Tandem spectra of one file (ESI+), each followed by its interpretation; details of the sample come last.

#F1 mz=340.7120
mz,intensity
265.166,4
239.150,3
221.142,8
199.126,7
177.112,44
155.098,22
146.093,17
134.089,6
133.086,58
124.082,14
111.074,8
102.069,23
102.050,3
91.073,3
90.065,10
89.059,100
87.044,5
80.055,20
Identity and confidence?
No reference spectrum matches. No confident formula. By mass alone: 133.086 C6H13O3+, 89.059 C4H9O2+, 87.044 C4H7O2+. Retention 3.1 min.

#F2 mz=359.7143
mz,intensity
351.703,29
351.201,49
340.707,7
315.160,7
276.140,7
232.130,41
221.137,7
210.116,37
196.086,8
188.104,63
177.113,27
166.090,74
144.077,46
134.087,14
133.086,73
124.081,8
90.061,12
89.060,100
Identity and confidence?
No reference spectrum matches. No confident formula. By mass alone: 133.086 C6H13O3+, 89.060 C4H9O2+. Retention 3.2 min.

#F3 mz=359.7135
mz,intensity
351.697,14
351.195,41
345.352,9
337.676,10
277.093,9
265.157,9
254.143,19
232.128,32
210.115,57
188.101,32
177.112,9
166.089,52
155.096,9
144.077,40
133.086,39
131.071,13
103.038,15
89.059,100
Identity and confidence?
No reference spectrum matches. No confident formula. By mass alone: 133.086 C6H13O3+, 131.071 C6H11O3+, 89.059 C4H9O2+. Retention 3.2 min.

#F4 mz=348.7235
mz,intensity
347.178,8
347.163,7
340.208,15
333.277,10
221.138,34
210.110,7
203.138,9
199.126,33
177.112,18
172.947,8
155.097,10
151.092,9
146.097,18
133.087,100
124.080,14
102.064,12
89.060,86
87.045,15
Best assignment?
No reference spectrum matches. No confident formula. By mass alone: 133.087 C6H13O3+, 89.060 C4H9O2+, 87.045 C4H7O2+. Retention 3.2 min.

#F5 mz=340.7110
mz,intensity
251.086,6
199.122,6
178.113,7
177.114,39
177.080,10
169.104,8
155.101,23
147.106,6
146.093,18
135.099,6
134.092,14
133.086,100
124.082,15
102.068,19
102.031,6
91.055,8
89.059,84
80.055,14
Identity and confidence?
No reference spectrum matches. No confident formula. By mass alone: 133.086 C6H13O3+, 91.055 C7H7+, 89.059 C4H9O2+. Retention 3.2 min.

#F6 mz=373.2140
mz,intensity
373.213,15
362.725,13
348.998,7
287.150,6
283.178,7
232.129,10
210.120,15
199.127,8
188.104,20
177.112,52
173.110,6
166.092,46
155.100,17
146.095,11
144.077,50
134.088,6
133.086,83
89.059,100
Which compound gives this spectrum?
Likely magnesium adduct ion: MgC11H33N4O8+. Confidence 0.58. Retention 3.2 min.

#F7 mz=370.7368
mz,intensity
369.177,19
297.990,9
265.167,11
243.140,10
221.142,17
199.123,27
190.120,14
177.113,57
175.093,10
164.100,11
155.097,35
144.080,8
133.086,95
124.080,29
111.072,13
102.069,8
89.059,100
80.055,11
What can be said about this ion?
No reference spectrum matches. No confident formula. By mass alone: 133.086 C6H13O3+, 89.059 C4H9O2+. Retention 3.2 min.

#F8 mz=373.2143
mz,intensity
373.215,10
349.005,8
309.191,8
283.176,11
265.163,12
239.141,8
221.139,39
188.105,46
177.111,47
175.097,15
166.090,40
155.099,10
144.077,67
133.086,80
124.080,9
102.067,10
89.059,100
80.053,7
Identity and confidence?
Likely magnesium adduct ion: MgC11H33N4O8+. Confidence 0.58. Retention 3.2 min.

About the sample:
Organism: Homo sapiens
Acquired on: maXis impact HD
This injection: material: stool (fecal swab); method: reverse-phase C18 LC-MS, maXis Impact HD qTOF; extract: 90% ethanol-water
Project: American Gut Phase 1 - Metabolomics
